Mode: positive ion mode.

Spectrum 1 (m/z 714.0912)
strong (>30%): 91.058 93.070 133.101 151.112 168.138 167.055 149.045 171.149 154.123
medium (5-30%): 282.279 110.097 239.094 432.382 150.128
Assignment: Fragments with one fitting formula: 154.123 C9H16NO+, 151.112 C10H15O+, 150.128 C10H16N+, 133.101 C10H13+, 110.097 C7H12N+, 93.070 C7H9+. It comes off at 12.4 min.

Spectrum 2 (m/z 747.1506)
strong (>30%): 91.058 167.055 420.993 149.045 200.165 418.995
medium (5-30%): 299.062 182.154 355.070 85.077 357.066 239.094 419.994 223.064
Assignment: Fragments with one fitting formula: 85.077 C4H9N2+. It comes off at 12.0 min.

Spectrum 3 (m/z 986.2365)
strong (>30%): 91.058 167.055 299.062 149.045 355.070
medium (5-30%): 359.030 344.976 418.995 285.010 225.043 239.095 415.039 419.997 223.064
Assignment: Reads as siloxane background ion. It comes off at 12.6 min.

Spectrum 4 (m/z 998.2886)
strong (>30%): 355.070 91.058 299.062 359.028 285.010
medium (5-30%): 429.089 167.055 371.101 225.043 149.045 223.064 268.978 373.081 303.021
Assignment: Reads as siloxane background ion. It comes off at 12.8 min.

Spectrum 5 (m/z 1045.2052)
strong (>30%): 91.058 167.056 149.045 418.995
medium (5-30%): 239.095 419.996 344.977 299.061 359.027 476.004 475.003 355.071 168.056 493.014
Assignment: Fragments with one fitting formula: 168.056 C10H6N3+, 149.045 C5H9O5+. It comes off at 13.0 min.

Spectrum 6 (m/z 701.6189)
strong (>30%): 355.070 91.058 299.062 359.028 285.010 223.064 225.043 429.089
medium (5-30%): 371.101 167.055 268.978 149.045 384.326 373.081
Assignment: Reads as siloxane background ion. It comes off at 11.9 min.

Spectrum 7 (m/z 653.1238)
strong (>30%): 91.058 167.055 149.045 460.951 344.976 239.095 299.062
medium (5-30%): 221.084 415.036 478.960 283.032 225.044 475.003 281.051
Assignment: Reads as siloxane background ion. It comes off at 12.4 min.

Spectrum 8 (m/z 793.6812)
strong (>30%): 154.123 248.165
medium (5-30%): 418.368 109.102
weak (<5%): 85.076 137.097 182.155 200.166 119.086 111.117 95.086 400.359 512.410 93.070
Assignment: Fragments with one fitting formula: 154.123 C9H16NO+, 109.102 C8H13+. It comes off at 12.7 min.

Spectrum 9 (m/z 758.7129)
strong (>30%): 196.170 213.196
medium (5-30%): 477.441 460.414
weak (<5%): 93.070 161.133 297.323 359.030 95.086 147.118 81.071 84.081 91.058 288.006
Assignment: Candidate ion formulas, none certain: C48H92N3O3+ 0.69. If right, neutral C48H91N3O3, [M+H]+. Assuming C48H92N3O3+: peaks explained: 477.441 C30H57N2O2+, 213.196 C12H25N2O+, 196.170 C12H22NO+. It comes off at 12.2 min.

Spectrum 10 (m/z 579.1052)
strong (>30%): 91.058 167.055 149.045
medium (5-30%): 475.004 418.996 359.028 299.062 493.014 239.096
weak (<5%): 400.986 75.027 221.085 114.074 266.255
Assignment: Reads as siloxane background ion. It comes off at 12.4 min.

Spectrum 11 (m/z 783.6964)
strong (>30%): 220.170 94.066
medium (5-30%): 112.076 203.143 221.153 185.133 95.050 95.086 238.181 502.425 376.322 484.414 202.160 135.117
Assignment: Fragments with one fitting formula: 135.117 C10H15+, 112.076 C6H10NO+, 95.086 C7H11+, 95.050 C6H7O+, 94.066 C6H8N+. It comes off at 12.8 min.

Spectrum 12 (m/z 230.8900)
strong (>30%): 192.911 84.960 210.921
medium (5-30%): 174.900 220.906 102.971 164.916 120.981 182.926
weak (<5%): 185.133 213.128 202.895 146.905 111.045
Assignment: Reads as inorganic or metal-containing ion. It comes off at 13.5 min.

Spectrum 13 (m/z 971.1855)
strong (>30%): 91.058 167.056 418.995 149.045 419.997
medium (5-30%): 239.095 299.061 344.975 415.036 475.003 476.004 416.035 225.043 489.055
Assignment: Fragments with one fitting formula: 149.045 C5H9O5+. It comes off at 11.8 min.

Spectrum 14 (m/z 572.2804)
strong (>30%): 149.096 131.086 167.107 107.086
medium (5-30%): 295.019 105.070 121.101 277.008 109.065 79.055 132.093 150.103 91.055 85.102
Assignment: Fragments with one fitting formula: 150.103 C8H12N3+, 149.096 C10H13O+, 131.086 C10H11+, 121.101 C9H13+, 109.065 C7H9O+, 107.086 C8H11+, 105.070 C8H9+, 91.055 C7H7+, 85.102 C6H13+, 79.055 C6H7+. It comes off at 11.9 min.

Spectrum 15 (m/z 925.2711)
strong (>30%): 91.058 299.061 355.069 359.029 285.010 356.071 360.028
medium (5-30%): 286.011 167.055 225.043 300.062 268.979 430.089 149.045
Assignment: Reads as siloxane background ion. It comes off at 12.6 min.

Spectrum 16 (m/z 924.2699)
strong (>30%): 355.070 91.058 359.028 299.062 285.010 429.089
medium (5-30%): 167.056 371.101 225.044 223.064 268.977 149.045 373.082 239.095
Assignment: Reads as siloxane background ion. It comes off at 12.9 min.

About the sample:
Source given for the study: environmental samples
Mass spectrometer: Q Exactive
Preparation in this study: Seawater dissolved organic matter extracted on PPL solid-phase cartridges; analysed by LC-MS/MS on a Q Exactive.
Extract: PPL solid phase extraction
Material: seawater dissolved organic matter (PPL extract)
Setting: coastal survey (SMART)
Dataset: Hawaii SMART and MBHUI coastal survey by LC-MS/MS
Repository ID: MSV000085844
